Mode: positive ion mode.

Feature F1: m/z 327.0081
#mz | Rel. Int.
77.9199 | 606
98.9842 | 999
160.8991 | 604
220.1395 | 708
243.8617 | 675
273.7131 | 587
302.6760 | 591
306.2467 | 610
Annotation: Tentative composition C9H19Cl3O4P+. This scan alone may not settle the call. The spectrum may be mixed. Eluted at 26.4 min. Collision energy 21.

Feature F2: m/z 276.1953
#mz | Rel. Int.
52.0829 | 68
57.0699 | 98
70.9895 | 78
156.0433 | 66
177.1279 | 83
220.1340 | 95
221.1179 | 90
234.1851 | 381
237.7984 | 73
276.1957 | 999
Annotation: Tentative composition C17H26NO2+. Eluted at 26.4 min. Collision energy 21.
Peak formulas, by exact mass: 276.1957 = precursor; 234.1851 = C15H24NO+ loss of C2H2O; 220.1340 = C13H18NO2+ loss of C4H8; 177.1279 = C12H17O+ loss of C5H9NO; 57.0699 = C4H9+

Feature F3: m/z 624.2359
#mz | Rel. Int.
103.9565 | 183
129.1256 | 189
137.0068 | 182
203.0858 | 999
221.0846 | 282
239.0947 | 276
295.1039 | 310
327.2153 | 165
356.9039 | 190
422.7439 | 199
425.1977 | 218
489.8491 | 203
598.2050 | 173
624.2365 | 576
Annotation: Unassigned. Eluted at 26.5 min. Collision energy 21.

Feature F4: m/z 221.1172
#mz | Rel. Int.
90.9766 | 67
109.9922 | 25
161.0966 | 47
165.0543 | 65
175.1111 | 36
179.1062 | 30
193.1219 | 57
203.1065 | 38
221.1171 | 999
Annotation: Ion formula C13H17O3+; adduct and structure open. Eluted at 26.5 min. Collision energy 21.
Peak formulas, by exact mass: 221.1171 = precursor; 203.1065 = C13H15O2+ loss of H2O; 193.1219 = C12H17O2+ loss of CO; 179.1062 = C11H15O2+ loss of C2H2O; 175.1111 = C12H15O+ loss of CH2O2; 165.0543 = C9H9O3+ loss of C4H8; 161.0966 = C11H13O+ loss of C2H4O2

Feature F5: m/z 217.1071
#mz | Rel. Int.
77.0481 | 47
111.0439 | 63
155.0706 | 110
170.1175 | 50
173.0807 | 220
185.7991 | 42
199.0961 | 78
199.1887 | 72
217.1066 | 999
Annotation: Tentative composition C10H17O5+. Eluted at 26.5 min. Collision energy 21.
Possible structures for C10H18O6 [M+H-H2O]+ (probability): 0.14 6-[2-(2-hydroxyethoxy)ethoxy]-6-oxohexanoic acid, O=C(O)CCCCC(=O)OCCOCCO; 0.86 not listed
Peak formulas, by exact mass: 217.1066 = precursor; 199.0961 = C10H15O4+ loss of H2O; 173.0807 = C8H13O4+ loss of C2H4O; 155.0706 = C8H11O3+ loss of C2H6O2; 111.0439 = C6H7O2+

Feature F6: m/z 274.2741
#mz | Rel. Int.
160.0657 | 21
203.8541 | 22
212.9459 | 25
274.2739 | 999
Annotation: Tentative composition C16H36NO2+. Eluted at 26.5 min. Collision energy 21.

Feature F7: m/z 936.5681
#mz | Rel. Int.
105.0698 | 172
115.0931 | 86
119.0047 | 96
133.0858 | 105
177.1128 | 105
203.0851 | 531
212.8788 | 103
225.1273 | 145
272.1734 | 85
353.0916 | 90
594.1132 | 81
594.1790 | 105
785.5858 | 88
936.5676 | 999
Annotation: Unknown. Eluted at 26.5 min. Collision energy 21.

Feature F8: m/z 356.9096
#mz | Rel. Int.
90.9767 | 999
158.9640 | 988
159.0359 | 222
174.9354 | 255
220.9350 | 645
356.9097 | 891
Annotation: Reads as inorganic or metal-containing ion. Eluted at 26.5 min. Collision energy 21.

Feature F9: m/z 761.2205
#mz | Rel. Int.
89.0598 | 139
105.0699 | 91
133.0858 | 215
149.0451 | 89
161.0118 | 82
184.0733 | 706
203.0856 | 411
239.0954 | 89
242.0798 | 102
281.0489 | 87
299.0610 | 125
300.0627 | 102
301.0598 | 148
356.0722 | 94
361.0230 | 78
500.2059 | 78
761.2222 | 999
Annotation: Unknown. Eluted at 26.5 min. Collision energy 21.

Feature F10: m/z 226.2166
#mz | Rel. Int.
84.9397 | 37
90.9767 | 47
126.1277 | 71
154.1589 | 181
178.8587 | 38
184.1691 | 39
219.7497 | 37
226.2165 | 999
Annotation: Neutral losses: C3H6 to 184.1691. Eluted at 26.5 min. Collision energy 21.

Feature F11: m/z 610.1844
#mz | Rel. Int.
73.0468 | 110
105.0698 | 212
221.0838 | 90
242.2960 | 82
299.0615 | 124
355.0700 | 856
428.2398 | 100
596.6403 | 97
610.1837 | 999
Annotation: Reads as siloxane background ion. This scan alone may not settle the call. Eluted at 26.6 min. Collision energy 21.

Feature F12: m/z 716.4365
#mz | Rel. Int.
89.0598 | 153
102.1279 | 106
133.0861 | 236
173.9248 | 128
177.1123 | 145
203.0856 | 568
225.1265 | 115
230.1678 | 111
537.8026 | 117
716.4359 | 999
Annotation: Not annotated. The spectrum may be mixed. Eluted at 26.6 min. Collision energy 21.

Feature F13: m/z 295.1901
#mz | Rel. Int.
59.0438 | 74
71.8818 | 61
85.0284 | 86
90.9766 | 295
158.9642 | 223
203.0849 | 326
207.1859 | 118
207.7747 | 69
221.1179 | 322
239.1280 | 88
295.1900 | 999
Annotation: Ion formula C17H27O4+; adduct and structure open. This scan alone may not settle the call. Eluted at 26.6 min. Collision energy 21.

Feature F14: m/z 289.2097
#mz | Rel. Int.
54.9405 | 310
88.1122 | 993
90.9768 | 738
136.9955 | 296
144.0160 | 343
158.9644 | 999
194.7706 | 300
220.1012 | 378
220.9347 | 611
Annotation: Reads as inorganic or metal-containing ion. The spectrum may be mixed. Eluted at 26.6 min. Collision energy 21.

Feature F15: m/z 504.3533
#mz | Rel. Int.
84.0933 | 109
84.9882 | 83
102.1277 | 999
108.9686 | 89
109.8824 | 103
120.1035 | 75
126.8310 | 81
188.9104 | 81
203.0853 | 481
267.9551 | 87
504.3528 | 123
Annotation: Ranked ion formulas (unconfirmed): C26H50NO8+ (50% of fragment height). Eluted at 26.6 min. Collision energy 21.

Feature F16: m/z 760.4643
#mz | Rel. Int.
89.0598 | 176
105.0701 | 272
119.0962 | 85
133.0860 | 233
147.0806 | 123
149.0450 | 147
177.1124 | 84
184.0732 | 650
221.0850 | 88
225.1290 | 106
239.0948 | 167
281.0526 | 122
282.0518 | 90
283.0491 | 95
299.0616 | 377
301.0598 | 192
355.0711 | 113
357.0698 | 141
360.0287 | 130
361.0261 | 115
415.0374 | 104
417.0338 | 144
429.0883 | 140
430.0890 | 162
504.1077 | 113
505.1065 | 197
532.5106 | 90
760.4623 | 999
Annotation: Unassigned. The spectrum may be mixed. Eluted at 26.6 min. Collision energy 21.

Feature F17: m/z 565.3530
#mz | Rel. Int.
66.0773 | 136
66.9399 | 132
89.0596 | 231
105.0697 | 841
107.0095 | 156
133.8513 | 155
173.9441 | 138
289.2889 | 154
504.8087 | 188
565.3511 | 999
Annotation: Ranked ion formulas (unconfirmed): C35H49O6+ (44% of fragment height). Eluted at 26.6 min. Collision energy 21.

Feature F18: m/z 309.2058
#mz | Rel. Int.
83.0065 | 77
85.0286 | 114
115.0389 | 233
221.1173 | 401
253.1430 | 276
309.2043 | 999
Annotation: Likely formula C18H28O4 ([M+H]+, ion C18H29O4+). Eluted at 26.6 min. Collision energy 21.
Possible structures for C18H28O4 [M+H]+ (probability): 0.17 5-O-Methylembelin, CCCCCCCCCCCC1=C(O)C(=O)C=C(OC)C1=O; 0.83 not listed
Peak formulas, by exact mass: 309.2043 = precursor; 253.1430 = C14H21O4+ loss of C4H8; 221.1173 = C13H17O3+ loss of C5H12O; 115.0389 = C5H7O3+; 85.0286 = C4H5O2+

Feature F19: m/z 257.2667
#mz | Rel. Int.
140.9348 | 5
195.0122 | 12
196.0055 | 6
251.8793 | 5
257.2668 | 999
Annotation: Tentative composition C16H34NO+. The selected precursor is its M+1 isotope peak. Eluted at 26.6 min. Collision energy 21.

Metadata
Organism or sample type: Homo sapiens; human cytomegalovirus
MS platform: Thermo Orbitrap Exploris 240
Strain: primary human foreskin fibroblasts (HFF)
Material: cultured primary fibroblast cells
Method: positive mode, reversed phase C18
Treatment: HCMV infection with vehicle (water)
Time: 72 hours post infection
Sample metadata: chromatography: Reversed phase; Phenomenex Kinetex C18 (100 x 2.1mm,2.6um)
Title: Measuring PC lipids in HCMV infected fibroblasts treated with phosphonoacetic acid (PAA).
